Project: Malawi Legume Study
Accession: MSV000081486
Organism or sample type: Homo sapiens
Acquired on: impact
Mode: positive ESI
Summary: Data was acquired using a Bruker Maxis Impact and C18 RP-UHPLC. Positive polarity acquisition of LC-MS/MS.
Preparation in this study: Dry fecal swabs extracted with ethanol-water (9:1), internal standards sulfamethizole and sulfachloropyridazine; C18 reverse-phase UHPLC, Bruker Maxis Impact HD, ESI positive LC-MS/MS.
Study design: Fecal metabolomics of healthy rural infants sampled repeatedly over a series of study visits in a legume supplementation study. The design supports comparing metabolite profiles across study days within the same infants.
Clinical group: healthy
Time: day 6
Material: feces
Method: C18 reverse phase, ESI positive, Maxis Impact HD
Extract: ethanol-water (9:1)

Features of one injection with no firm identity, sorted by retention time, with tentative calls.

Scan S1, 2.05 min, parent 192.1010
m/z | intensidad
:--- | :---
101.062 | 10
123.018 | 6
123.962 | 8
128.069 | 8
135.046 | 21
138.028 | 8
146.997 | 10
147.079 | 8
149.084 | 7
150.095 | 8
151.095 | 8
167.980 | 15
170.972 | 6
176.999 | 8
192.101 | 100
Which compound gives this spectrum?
Ion formula probably C11H14NO2+. This scan alone may not settle the call.

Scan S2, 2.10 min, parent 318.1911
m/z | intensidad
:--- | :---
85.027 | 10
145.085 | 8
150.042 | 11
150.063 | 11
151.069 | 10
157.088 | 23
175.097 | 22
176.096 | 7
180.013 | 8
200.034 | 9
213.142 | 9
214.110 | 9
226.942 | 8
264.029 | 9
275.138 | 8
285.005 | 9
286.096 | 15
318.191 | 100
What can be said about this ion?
The ion is C15H28NO6+. This scan alone may not settle the call.

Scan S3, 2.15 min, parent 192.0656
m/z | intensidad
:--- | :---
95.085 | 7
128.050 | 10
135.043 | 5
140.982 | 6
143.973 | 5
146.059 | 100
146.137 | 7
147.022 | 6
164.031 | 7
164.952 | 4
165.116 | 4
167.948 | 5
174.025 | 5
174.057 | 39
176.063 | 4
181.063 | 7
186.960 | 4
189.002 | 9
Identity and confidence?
Tentatively (2-oxo-2,3-dihydro-1H-indol-3-yl)acetic acid, O=C(O)CC1C(O)=Nc2ccccc21 (C10H9NO3, [M+H]+). This scan alone may not settle the call. Estimated probability 0.57.
Candidates for C10H9NO3 [M+H]+, with the chance of each: (2-oxo-2,3-dihydro-1H-indol-3-yl)acetic acid, O=C(O)CC1C(O)=Nc2ccccc21 0.57; 5-hydroxyindole-3-acetic acid, O=C(O)Cc1c[nH]c2ccc(O)cc12 0.04; other 0.39

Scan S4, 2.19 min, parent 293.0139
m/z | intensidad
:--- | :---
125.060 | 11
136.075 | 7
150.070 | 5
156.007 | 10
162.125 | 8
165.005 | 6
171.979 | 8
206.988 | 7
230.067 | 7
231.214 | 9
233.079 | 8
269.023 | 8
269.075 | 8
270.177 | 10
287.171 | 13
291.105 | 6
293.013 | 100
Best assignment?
Ion formula probably C9H10N4NaO2S2+. This scan alone may not settle the call.

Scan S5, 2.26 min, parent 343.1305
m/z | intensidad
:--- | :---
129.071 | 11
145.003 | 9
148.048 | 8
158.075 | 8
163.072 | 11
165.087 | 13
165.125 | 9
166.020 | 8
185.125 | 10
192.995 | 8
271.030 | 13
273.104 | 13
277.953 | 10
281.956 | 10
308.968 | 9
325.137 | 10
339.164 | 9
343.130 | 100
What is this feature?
Ion formula probably C18H19N2O5+. This scan alone may not settle the call.

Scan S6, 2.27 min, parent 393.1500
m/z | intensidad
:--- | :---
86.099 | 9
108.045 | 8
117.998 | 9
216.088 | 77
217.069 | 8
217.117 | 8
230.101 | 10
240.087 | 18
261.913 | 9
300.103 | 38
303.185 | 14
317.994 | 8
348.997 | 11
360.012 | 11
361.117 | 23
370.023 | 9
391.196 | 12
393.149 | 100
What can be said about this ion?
Ion formula probably C16H21N6O6+. This scan alone may not settle the call.

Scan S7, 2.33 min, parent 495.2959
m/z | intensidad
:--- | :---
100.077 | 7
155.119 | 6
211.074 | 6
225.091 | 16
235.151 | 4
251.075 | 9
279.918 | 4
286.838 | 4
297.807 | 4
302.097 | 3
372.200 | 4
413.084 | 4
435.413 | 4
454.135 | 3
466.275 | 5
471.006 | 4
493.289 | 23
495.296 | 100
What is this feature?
The ion is C28H39N4O4+. This scan alone may not settle the call.

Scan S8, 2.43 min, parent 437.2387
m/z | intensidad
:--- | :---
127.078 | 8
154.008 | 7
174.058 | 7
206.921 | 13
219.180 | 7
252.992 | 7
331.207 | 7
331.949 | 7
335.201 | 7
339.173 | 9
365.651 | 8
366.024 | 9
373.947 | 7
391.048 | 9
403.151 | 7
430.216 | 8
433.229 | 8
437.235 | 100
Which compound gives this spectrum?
Ion formula probably C18H38NaO10+. Another ion of the same compound would help confirm this.

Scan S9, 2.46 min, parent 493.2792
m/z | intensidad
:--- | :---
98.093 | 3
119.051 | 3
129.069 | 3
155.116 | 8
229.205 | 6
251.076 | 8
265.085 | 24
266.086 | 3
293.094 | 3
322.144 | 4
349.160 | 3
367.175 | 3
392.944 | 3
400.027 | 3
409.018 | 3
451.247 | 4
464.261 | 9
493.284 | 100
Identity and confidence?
[M+H]+ of C28H36N4O4; a weak lead is O=C1C2c3cc(ccc3OC2c2ccc(O)cc2)C2CC(O)=NCCCN1CCCCNCCCN2 or something close to it. This scan alone may not settle the call. Estimated probability 0.51.
Candidates for C28H36N4O4 [M+H]+, with the chance of each: O=C1C2c3cc(ccc3OC2c2ccc(O)cc2)C2CC(O)=NCCCN1CCCCNCCCN2 0.34; O=C1CC2NCCCNCCCCN(CCCN1)C(=O)C1c3c(cccc32)OC1c1ccc(O)cc1 0.10; O=C1CC2NCCCNCCCCN(CCCN1)C(=O)C=Cc1ccc(O)c(c1)Oc1ccc2cc1 0.05; other 0.51

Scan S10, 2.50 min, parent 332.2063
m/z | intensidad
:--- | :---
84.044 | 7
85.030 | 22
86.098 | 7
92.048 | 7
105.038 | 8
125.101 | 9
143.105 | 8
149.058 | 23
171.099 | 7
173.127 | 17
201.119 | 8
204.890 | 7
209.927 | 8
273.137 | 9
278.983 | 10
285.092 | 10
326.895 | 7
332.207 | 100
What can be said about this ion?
Ion formula probably C16H30NO6+. This scan alone may not settle the call.

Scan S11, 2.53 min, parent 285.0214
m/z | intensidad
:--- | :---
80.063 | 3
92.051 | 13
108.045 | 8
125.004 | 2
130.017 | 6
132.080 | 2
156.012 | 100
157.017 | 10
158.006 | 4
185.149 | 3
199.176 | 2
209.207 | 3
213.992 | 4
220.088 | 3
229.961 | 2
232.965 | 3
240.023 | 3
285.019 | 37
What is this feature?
Peaks explained: 156.012 C6H6NO2S+, 92.051 C6H6N+. Likely Sulfachloropyridazine, Nc1ccc(S(=O)(=O)Nc2ccc(Cl)nn2)cc1 (C10H9ClN4O2S, [M+H]+). Likely class: Benzene and substituted derivatives. Estimated probability 0.86.
Candidates for C10H9ClN4O2S [M+H]+, with the chance of each: Sulfachloropyridazine, Nc1ccc(S(=O)(=O)Nc2ccc(Cl)nn2)cc1 0.86; Sulfaclozine, Nc1ccc(S(=O)(=O)Nc2cncc(Cl)n2)cc1 0.04; other 0.10

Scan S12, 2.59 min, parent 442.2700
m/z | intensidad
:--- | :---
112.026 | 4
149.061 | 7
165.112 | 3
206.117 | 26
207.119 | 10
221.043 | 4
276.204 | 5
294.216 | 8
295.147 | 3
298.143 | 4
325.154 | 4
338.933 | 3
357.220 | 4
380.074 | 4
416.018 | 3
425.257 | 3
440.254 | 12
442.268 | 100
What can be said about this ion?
Ion formula probably C25H36N3O4+. Estimated probability 0.52.

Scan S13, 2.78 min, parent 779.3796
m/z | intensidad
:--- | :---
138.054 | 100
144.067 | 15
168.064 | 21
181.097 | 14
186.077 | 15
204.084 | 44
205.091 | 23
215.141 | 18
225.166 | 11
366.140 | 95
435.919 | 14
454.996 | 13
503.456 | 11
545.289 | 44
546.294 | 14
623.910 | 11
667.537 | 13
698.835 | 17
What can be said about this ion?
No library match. No confident formula.

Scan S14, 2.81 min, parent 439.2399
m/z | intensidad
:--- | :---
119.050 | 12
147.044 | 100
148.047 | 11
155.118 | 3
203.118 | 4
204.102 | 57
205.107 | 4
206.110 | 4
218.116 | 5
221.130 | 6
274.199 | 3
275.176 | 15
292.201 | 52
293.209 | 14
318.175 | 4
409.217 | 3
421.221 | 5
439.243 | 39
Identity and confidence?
[M+H]+ of C25H31N3O4; a weak lead is Dicoumaroyl Spermidine, O=C(C=Cc1ccc(O)cc1)NCCCCNCCCNC(=O)C=Cc1ccc(O)cc1 or something close to it. The selected precursor is its M+1 isotope peak. Estimated probability 0.56.

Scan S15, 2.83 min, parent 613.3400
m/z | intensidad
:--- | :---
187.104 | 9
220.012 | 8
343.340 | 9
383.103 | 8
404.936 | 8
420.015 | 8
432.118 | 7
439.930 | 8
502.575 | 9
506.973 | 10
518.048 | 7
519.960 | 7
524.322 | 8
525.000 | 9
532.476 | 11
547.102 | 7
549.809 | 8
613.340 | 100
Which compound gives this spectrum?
The ion is C26H54NaO14+. Another ion of the same compound would help confirm this.

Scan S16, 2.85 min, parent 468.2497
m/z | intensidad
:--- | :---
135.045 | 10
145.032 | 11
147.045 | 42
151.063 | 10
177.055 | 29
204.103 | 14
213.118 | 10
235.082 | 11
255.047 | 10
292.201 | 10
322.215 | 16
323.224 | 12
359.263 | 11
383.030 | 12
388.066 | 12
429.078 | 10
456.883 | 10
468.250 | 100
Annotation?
Peaks explained: 204.103 C12H14NO2+, 177.055 C10H9O3+, 147.045 C9H7O2+, 135.045 C8H7O2+. Ion C26H34N3O5+, likely [M+H]+ of C26H33N3O5; structure open.

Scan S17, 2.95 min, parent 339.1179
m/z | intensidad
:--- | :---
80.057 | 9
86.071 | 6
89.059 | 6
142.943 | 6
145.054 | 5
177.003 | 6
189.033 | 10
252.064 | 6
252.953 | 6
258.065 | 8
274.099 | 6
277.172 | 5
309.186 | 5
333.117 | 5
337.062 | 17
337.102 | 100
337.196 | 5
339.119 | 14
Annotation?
Ion formula probably C18H20NaO5+. Another ion of the same compound would help confirm this.

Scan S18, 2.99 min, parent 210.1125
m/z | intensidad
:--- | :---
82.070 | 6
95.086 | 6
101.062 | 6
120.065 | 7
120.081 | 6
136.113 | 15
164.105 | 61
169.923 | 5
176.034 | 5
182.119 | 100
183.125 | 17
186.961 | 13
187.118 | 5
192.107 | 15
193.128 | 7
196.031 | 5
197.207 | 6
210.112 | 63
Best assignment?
The ion is C11H16NO3+. This scan alone may not settle the call. Estimated probability 0.96.

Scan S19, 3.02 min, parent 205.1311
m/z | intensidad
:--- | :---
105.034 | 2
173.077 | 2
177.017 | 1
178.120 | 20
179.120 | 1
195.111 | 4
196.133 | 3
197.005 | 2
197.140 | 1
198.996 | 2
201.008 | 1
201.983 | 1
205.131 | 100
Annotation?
The ion is C10H18N2NaO+. This scan alone may not settle the call. Estimated probability 0.92.

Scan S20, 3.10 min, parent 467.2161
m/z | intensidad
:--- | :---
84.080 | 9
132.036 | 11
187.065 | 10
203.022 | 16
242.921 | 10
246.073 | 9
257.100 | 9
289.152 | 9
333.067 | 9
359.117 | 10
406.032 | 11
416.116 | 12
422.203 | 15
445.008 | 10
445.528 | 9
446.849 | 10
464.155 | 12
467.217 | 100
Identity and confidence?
Ion formula probably C24H32N2NaO6+. Another ion of the same compound would help confirm this.

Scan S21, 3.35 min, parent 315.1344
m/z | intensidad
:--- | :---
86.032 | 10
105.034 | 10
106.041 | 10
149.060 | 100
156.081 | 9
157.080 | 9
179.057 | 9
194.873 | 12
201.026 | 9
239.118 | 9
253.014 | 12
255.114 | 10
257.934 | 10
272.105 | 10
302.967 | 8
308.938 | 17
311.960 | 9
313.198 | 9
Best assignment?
Fragment formulas: 255.114 C15H15N2O2+, 239.118 C15H15N2O+, 156.081 C11H10N+, 149.060 C9H9O2+, 105.034 C7H5O+. Ion C17H19N2O4+, likely [M+H]+ of C17H18N2O4; structure open. Estimated probability 0.89.

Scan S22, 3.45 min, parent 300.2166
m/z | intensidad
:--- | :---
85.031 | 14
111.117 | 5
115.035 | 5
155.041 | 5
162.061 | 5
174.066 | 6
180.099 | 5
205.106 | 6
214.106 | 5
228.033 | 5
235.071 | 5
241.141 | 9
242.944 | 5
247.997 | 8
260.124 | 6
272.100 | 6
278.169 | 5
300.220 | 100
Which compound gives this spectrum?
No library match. No confident formula. Fragments with one fitting formula: 111.117 C8H15+.

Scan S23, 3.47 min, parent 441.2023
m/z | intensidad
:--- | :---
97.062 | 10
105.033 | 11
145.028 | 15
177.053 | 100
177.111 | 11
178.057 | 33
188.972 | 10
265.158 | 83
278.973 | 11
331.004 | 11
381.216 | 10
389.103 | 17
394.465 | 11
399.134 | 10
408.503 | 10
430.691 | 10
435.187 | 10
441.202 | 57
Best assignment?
Peaks explained: 265.158 C19H21O+, 145.028 C9H5O2+, 105.033 C7H5O+. The ion is C24H29N2O6+.

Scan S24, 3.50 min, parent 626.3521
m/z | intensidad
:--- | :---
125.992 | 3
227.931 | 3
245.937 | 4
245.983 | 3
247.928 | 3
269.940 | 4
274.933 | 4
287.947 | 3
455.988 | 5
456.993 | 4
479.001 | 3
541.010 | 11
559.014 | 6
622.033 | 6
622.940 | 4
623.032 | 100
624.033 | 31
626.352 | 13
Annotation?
Ion formula probably C30H53NNaO11+. Another ion of the same compound would help confirm this. Much of the strong signal is not assigned to this ion.

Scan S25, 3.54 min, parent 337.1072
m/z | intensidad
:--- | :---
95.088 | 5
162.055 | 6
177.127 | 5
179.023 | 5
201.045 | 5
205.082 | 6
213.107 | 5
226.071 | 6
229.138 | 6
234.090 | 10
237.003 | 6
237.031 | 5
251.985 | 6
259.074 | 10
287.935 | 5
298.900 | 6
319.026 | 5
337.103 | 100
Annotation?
The ion is C18H18NaO5+. Another ion of the same compound would help confirm this.
